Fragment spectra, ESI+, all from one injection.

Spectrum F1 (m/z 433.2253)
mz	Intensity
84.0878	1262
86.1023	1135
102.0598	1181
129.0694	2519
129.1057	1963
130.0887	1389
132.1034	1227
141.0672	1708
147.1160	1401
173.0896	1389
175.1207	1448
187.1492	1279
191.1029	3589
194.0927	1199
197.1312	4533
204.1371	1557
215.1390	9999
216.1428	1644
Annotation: Fragments with one fitting formula: 129.0694 C10H9+. No formula scored well. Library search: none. Observed at 146 s.

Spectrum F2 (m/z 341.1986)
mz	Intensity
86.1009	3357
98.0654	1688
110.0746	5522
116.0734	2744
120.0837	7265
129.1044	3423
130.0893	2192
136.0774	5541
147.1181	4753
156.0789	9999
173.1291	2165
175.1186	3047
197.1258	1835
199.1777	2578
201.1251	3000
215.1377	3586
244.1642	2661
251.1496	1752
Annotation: Fragments with one fitting formula: 173.1291 C8H17N2O2+. No formula scored well. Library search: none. Observed at 183 s.

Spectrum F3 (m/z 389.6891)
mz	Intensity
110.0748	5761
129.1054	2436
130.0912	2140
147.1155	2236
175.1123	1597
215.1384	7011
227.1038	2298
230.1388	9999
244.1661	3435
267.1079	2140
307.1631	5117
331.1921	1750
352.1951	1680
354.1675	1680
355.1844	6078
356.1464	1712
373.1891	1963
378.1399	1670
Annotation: No formula scored well. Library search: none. Observed at 150 s.

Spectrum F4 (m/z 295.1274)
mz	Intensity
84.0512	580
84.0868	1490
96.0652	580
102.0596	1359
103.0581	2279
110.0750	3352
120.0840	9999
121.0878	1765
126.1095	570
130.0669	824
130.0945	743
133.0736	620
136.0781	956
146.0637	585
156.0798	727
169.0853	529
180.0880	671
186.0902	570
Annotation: C14H19N2O5+; most likely C14H18N2O5 as [M+H]+. No structure assigned. Some main peaks are unassigned, so the spectrum may be mixed. Observed at 146 s.

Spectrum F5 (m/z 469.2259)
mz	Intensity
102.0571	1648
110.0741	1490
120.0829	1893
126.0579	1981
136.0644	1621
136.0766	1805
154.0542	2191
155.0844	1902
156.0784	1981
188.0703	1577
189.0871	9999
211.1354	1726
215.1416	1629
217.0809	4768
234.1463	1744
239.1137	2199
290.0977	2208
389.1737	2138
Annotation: Fragments with one fitting formula: 136.0766 C8H10NO+. No formula scored well. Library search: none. Observed at 144 s.

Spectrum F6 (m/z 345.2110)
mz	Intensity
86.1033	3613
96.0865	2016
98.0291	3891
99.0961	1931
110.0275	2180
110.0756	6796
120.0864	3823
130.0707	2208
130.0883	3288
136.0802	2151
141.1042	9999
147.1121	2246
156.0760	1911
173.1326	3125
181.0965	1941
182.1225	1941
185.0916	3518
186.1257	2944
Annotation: Composition C15H29N4O5+; not identified further. A better scan would help confirm this. Some main peaks are unassigned, so the spectrum may be mixed. Observed at 174 s.

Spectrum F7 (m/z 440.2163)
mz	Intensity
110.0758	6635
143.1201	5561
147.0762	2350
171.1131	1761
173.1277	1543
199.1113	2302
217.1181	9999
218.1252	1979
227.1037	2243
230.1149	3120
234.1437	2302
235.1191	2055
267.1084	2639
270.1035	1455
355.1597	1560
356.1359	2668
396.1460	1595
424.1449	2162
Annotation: Fragments with one fitting formula: 171.1131 C8H15N2O2+, 147.0762 C5H11N2O3+. No formula scored well. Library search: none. Observed at 146 s.

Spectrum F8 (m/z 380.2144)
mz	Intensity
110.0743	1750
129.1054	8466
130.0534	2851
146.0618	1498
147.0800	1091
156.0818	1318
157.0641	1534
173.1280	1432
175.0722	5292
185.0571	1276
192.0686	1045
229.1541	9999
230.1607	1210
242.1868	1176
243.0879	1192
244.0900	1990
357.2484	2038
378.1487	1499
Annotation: Fragments with one fitting formula: 156.0818 C11H10N+. No formula scored well. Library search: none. Observed at 189 s.

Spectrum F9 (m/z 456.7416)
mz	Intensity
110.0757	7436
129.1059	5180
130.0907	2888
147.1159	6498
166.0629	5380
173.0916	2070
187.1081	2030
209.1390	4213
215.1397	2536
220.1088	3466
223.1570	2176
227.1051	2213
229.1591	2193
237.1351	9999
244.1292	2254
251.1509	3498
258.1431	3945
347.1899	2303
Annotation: Fragments with one fitting formula: 173.0916 C7H13N2O3+. No formula scored well. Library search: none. Observed at 157 s.

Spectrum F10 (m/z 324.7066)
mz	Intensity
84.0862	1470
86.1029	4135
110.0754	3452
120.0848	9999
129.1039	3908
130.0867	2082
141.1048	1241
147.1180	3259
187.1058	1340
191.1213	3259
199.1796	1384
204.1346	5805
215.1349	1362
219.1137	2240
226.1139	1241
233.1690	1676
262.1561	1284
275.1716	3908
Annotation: No formula scored well. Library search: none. Observed at 198 s.

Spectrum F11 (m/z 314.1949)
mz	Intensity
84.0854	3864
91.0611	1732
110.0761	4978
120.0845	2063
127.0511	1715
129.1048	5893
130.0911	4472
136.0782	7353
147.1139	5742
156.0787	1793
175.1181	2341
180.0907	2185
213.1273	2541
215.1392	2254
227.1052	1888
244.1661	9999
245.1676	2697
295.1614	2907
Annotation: Best ion formula, uncertain: C16H28NO5+. Some main peaks are unassigned, so the spectrum may be mixed. Observed at 143 s.

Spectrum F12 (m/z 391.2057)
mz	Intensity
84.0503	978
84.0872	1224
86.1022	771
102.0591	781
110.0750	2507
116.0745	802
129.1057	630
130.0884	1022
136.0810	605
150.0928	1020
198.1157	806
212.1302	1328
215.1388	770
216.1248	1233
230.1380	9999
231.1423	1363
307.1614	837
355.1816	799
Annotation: C17H31N2O8+; most likely C17H30N2O8 as [M+H]+. No structure assigned. Likely class: Carboxylic acids and derivatives. A better scan would help confirm this. Observed at 153 s.
Candidates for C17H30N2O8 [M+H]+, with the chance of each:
- CC(C)CC(NCC(=O)C(O)C(O)C(O)CO)C(=O)N1CCCC1C(=O)O (in silico), p=16%
- none of these, p=84%
Peak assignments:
- m/z 230.1380 C11H20NO4+
- m/z 215.1388 C10H19N2O3+
- m/z 212.1302 C14H16N2+•

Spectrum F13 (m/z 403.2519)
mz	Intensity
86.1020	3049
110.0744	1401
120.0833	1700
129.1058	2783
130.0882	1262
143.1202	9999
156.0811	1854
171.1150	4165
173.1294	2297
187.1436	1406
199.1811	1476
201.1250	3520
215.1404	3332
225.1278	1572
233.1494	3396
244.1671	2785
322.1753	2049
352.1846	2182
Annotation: Best ion formula, uncertain: C18H35N4O6+. A better scan would help confirm this. Some main peaks are unassigned, so the spectrum may be mixed. Observed at 187 s.

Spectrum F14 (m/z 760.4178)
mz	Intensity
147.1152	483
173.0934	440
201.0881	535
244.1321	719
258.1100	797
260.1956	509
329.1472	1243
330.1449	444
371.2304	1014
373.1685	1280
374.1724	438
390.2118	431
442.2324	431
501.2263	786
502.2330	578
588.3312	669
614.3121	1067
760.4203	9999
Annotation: No formula scored well. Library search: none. Observed at 143 s.

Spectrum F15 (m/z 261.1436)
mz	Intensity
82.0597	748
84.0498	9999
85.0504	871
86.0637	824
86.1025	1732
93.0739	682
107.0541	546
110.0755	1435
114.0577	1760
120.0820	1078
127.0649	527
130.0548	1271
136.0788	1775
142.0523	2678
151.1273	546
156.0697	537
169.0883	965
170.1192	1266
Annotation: Best ion formula, uncertain: C11H21N2O5+. Some main peaks are unassigned, so the spectrum may be mixed. Observed at 143 s.

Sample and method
Sample origin: Mus musculus
Mass spectrometer: maXis 4G
Preparation in this study: Samples extracted with methanol-water (7:3) with sulfadimethoxine internal standard; reverse phase C18 LC-MS on a maXis qTOF, positive electrospray.
This injection: treatment: glycocholic acid gavage; material: caecum; extract: methanol-water (7:3)
Study: Bile acids gavage experiment
Tags: bile acids, mice
